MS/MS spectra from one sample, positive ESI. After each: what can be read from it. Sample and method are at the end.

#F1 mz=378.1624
100.1127:1 278.1096:2[C17H13FN3+] 332.1568:34[C21H19FN3+ (CH2O2 lost)] 333.1602:7 378.1624:100[precursor]
Annotation: Best ion formula, uncertain: C22H21FN3O2+. Elutes at 478 s.

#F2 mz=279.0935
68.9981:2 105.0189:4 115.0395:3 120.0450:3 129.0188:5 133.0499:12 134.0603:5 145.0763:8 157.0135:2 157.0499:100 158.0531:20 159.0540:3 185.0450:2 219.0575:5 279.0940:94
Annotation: Best ion formula, uncertain: C18H16OP+. Elutes at 485 s.

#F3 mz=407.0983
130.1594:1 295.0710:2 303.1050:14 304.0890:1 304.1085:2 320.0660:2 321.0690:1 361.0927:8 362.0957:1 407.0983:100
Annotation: Mass differences fit CH2O2 to 361.0927. Fragments with one fitting formula: 130.1594 C8H20N+. Elutes at 482 s.

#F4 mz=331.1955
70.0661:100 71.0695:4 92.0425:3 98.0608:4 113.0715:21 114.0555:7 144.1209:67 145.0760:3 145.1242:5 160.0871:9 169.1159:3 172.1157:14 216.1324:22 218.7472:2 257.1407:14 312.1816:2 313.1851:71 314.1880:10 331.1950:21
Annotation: Mass differences fit H2O to 313.1851. Fragments with one fitting formula: 160.0871 C9H10N3+, 114.0555 C5H8NO2+, 113.0715 C5H9N2O+. Elutes at 470 s.

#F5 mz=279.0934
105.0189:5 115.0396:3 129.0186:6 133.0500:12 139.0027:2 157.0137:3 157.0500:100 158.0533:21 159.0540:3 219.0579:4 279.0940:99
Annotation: Best ion formula, uncertain: C18H16OP+. Some main peaks are unassigned, so the spectrum may be mixed. Elutes at 463 s.

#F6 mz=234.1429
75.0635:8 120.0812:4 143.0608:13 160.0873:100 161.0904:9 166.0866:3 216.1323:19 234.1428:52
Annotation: Mass differences fit H2O to 216.1323. Elutes at 446 s.

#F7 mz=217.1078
55.0553:5[C4H7+] 83.0500:9[C5H7O+] 85.0656:3 89.0606:13[C4H9O2+] 101.0605:11[C5H9O2+] 111.0447:59[C6H7O2+] 112.0480:4 127.0756:3 129.0551:13[C6H9O3+ (C4H8O2 lost)] 142.1592:4 155.0706:100[C8H11O3+ (C2H6O2 lost)] 156.0740:6 173.0814:86[C8H13O4+ (C2H4O lost)] 174.0847:6 199.0973:6[C10H15O4+ (H2O lost)] 217.1077:52[precursor]
Annotation: Tentatively Lactone G (AA-DEG), O=C1CCCCC(=O)OCCOCCO1 (C10H16O5, [M+H]+). Elutes at 451 s.
Structure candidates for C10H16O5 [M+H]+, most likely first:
Lactone G (AA-DEG), O=C1CCCCC(=O)OCCOCCO1 63%
not listed 37%

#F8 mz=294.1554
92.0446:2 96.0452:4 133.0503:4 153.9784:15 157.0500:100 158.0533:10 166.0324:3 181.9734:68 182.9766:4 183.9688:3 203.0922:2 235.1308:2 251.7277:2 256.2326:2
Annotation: Tentatively Triethyl citrate, CCOC(=O)CC(O)(CC(=O)OCC)C(=O)OCC (C12H20O7, [M+NH4]+). Likely class: Carboxylic acids and derivatives. Elutes at 473 s.
Structure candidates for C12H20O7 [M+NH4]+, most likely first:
Triethyl citrate, CCOC(=O)CC(O)(CC(=O)OCC)C(=O)OCC 68%
not listed 32%

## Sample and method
Organism or sample type: Homo sapiens
MS platform: Q Exactive
Study design: Human cell lines (HCT116, HEK293, MCF7, HepG2) were treated with the short-chain fatty acids acetate, propionate or butyrate, against untreated controls, to study effects on histone acetylation and SCFA metabolism. Metabolomics with 13C-labelled SCFAs and siRNA knockdowns of ACLY, ACSS2 and PCC were also run.
Sample metadata: time: 24 h; treatment: Butyrate; material: cultured cells
Dataset: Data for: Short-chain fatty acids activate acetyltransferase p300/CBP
